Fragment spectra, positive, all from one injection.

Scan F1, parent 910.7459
875.7104/100.0 = C57H95O6+ (loss of H2O + NH3)
876.7150/19.3
595.4680/18.4 = C39H63O4+
597.4870/14.2 = C39H65O4+
599.5014/6.2 = C39H67O4+
261.2200/5.3 = C18H29O+
259.2031/4.2
857.7021/3.6
81.0702/3.2
598.4895/2.6
105.0682/2.4
283.0134/2.3
243.2098/2.3
Best ion formula, uncertain: C57H100NO7+.

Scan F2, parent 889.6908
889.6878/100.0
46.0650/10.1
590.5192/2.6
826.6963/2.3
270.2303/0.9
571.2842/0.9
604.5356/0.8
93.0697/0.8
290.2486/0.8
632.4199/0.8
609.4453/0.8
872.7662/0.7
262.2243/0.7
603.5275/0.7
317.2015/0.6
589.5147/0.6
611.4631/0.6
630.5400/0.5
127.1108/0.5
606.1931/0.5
Low-mass fragments fit 93.0697 C7H9+, 46.0650 C2H8N+. No confident formula. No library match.

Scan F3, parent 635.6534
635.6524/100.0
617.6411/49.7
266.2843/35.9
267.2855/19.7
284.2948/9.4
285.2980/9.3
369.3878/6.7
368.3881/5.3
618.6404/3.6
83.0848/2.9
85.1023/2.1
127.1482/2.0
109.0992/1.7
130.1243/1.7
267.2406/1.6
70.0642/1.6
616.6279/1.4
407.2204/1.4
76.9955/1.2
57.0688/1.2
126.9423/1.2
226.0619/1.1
The ion is C42H84NO2+. The selected precursor is its M+1 isotope peak.

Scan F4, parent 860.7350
825.6945/100.0 = C53H93O6+ (loss of H2O + NH3)
597.4848/32.6
826.6981/27.3
547.4708/25.0 = C35H63O4+
261.2205/14.2 = C18H29O+
545.4546/11.3 = C35H61O4+
283.0175/9.9
571.4702/9.1 = C37H63O4+
807.6868/7.0 = C53H91O5+ (loss of 2 H2O + NH3)
243.2106/5.8 = C18H27+
598.4868/4.2
543.4398/3.7
523.4517/2.9
601.5189/2.8
808.6899/2.6
599.5032/2.3
317.2486/2.2
548.4730/2.1
97.1014/2.1
262.2234/2.0
Best ion formula, uncertain: C53H98NO7+.

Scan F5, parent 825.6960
825.6951/100.0 = precursor
597.4854/13.8 = C39H65O4+
261.2176/3.5
807.6839/2.5 = C53H91O5+ (loss of H2O)
187.1460/2.3
46.0642/2.1
184.0747/1.9
547.4709/1.8 = C35H63O4+
57.0692/1.6 = C4H9+
545.4406/1.6
626.5216/1.5
543.4433/1.4
109.0991/1.4
201.1609/1.4
625.5159/1.4 = C41H69O4+
598.5002/1.2
125.1317/1.2 = C9H17+
79.0553/1.2
486.3616/1.1
599.5068/1.1
569.4471/1.1
230.1575/1.1
81.0688/1.0 = C6H9+
499.2529/1.0
243.2086/1.0
351.2567/1.0
86.0597/0.9
327.2667/0.9 = C23H35O+
121.0975/0.9
395.3208/0.8
543.4766/0.8 = C36H63O3+
451.3727/0.8
261.2485/0.8
713.5693/0.8 = C45H77O6+
437.3629/0.8 = C27H49O4+
217.1921/0.7
Best ion formula, uncertain: C53H93O6+.

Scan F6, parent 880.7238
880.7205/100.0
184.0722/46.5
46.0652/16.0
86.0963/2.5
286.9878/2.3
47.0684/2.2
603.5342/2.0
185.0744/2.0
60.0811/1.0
Low-mass fragments fit 86.0963 C5H12N+, 46.0652 C2H8N+. No confident formula. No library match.

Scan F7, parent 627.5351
627.5329/100.0 = precursor
341.3033/43.4 = C21H41O3+
69.0697/8.8 = C5H9+
81.0698/8.8 = C6H9+
119.0844/6.9 = C9H11+
203.1786/6.6 = C15H23+
95.0851/6.6 = C7H11+
57.0699/5.9 = C4H9+
267.2639/5.3
83.0852/4.9 = C6H11+
79.0533/4.3 = C6H7+
97.0997/3.0
91.0533/3.0 = C7H7+
123.1162/3.0 = C9H15+
342.3058/2.5
241.1899/2.3
80.0626/2.1
71.0859/2.0 = C5H11+
133.0987/1.9
109.1004/1.8 = C8H13+
206.1968/1.8
395.3146/1.7
135.1164/1.7
117.0686/1.6
85.1025/1.6
85.0633/1.5
243.1677/1.4
111.1144/1.4
278.2805/1.4
105.0706/1.4
145.1013/1.3
103.0758/1.3
74.0962/1.3
97.0629/1.2
125.0923/1.2
255.2075/1.2
Best ion formula, uncertain: C41H71O4+. A better scan would help confirm this.

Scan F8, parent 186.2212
186.2211/100.0 = precursor
130.1577/67.7 = C8H20N+ (loss of C4H8)
57.0701/47.0 = C4H9+
74.0966/28.0 = C4H12N+
41.0387/12.2 = C3H5+
86.0934/4.6
104.0352/3.7
55.9355/2.8
40.9866/1.8
44.0497/1.7
Best ion formula, uncertain: C12H28N+. This spectrum alone may not be enough to confirm it.

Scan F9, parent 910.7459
875.7092/100.0 = C57H95O6+ (loss of H2O + NH3)
876.7122/21.8
595.4706/19.0 = C39H63O4+
283.0186/15.9
599.5010/13.9 = C39H67O4+
259.2054/9.9 = C18H27O+
650.5198/7.6
597.4899/6.4
263.2375/3.2
596.4752/3.2
135.1173/3.1
857.6923/3.0
241.1939/2.9
575.4986/2.8
651.5305/2.7
593.4540/2.6
123.1164/2.5
573.4860/2.5
261.2200/2.4
628.5378/2.2
159.1164/2.1
109.1021/2.1
Best ion formula, uncertain: C57H100NO7+.

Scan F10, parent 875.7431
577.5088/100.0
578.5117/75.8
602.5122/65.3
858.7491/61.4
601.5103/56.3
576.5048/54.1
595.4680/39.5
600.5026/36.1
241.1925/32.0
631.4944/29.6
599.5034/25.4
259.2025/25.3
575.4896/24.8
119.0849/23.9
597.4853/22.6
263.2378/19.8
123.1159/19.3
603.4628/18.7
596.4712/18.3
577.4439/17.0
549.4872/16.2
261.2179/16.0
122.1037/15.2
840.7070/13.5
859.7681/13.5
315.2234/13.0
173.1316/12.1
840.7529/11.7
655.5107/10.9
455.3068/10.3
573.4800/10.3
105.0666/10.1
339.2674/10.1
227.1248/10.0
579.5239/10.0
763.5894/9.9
Precursor loses H2O + NH3 to 840.7070. Low-mass fragments fit 173.1316 C13H17+, 123.1159 C9H15+, 119.0849 C9H11+. No confident formula. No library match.

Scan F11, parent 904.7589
627.5323/100.0 = C41H71O4+
575.5002/38.2 = C37H67O4+
531.4052/29.7 = C33H55O5+
613.4805/22.6
603.5329/20.3 = C39H71O4+
628.5361/16.4
869.7209/13.8 = C55H97O7+ (loss of H2O + NH3)
184.0724/13.3 = C9H12O4+•
491.3724/12.8 = C30H51O5+
507.4008/9.2 = C31H55O5+
589.4799/8.8 = C37H65O5+
851.7076/8.0 = C55H95O6+ (loss of 2 H2O + NH3)
631.5597/7.6
607.5660/7.2 = C39H75O4+
46.0650/6.8
870.7220/6.7
605.5469/5.5 = C39H73O4+
467.3655/5.3 = C35H47+
263.2349/4.6
72.0813/4.4
341.3073/3.9
107.0863/3.6
632.4863/3.3
769.6321/3.0
590.4851/3.0
583.3170/3.0
333.2356/2.8
277.2109/2.6
261.2197/2.6
615.4946/2.4
578.5244/2.2
501.3891/2.2
69.0688/2.2
508.4085/2.1
285.2402/2.1
439.3475/2.1
Best ion formula, uncertain: C55H102NO8+.

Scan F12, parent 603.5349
603.5322/100.0 = precursor
81.0704/10.6 = C6H9+
263.2348/6.4
111.1162/5.4 = C8H15+
95.0861/5.3 = C7H11+
71.0857/5.1 = C5H11+
85.1009/5.0 = C6H13+
267.2692/3.5
107.0854/3.5 = C8H11+
97.0997/3.1
57.0706/2.9 = C4H9+
121.1000/2.9 = C9H13+
135.1168/2.8 = C10H15+
123.1166/2.2 = C9H15+
151.1095/2.1
109.1005/1.9 = C8H13+
55.0553/1.9
125.0937/1.9
125.1334/1.8
163.1432/1.7
119.0858/1.7 = C9H11+
245.2211/1.6
67.0529/1.6
341.2950/1.6
69.0691/1.5 = C5H9+
93.0680/1.4
185.1875/1.4
97.0632/1.4
43.0186/1.3 = C2H3O+
161.1320/1.2 = C12H17+
70.0729/1.2
193.1945/1.1 = C14H25+
423.9538/1.0
535.7532/0.9
264.1138/0.9
166.1248/0.8
Best ion formula, uncertain: C39H71O4+.

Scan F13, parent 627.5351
627.5341/100.0 = precursor
341.3029/51.2 = C21H41O3+
71.0859/7.1 = C5H11+
203.1793/6.3 = C15H23+
109.0996/4.8
269.2261/4.6 = C20H29+
395.3188/4.4
85.1005/4.3 = C6H13+
342.3089/3.7
267.2676/3.7 = C18H35O+
81.0697/3.6 = C6H9+
95.0855/3.5 = C7H11+
67.0544/3.4 = C5H7+
105.0681/3.4
57.0699/3.2 = C4H9+
161.1338/3.0
123.1168/2.8 = C9H15+
43.0550/2.8 = C3H7+
131.0858/2.5 = C10H11+
111.1157/2.5 = C8H15+
121.1005/2.4 = C9H13+
343.2638/2.3 = C23H35O2+
133.1002/2.3 = C10H13+
215.1784/2.2 = C16H23+
135.1168/1.9
119.0849/1.8
117.0691/1.8
97.0996/1.7
91.0536/1.6
137.1324/1.6
147.1151/1.4
241.1937/1.3
93.0688/1.3
145.1022/1.3
245.2238/1.3
41.0382/1.2
Best ion formula, uncertain: C41H71O4+.

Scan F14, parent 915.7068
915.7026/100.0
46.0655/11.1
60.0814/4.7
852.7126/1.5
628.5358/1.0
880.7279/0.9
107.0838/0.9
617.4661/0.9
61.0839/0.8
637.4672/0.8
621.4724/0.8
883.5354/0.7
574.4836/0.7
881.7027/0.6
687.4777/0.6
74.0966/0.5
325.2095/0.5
Low-mass fragments fit 60.0814 C3H10N+, 46.0655 C2H8N+. No confident formula. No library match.

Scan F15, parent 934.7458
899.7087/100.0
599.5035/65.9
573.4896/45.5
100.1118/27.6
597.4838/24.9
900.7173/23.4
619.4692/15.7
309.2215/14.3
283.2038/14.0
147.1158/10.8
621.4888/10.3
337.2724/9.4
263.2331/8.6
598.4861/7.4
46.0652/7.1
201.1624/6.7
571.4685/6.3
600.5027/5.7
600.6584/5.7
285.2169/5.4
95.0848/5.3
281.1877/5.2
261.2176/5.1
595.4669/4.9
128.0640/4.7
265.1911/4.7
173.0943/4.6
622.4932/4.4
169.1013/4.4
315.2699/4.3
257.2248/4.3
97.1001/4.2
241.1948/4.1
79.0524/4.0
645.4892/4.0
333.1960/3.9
Precursor loses H2O + NH3 to 899.7087. Low-mass fragments fit 147.1158 C11H15+, 100.1118 C6H14N+, 95.0848 C7H11+, 46.0652 C2H8N+. No confident formula. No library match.

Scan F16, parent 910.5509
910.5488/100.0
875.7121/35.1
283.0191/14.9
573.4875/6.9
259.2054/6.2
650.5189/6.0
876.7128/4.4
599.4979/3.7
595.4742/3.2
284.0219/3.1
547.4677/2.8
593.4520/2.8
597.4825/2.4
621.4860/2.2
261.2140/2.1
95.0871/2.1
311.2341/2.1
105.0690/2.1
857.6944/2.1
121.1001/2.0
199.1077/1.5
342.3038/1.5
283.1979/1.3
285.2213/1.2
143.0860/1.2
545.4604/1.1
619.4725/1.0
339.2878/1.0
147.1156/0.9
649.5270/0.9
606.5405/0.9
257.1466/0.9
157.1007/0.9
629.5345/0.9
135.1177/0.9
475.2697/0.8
Low-mass fragments fit 121.1001 C9H13+, 105.0690 C8H9+. No confident formula. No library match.

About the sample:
Organism: Homo sapiens
MS platform: 6545 Q-TOF LC/MS
Title: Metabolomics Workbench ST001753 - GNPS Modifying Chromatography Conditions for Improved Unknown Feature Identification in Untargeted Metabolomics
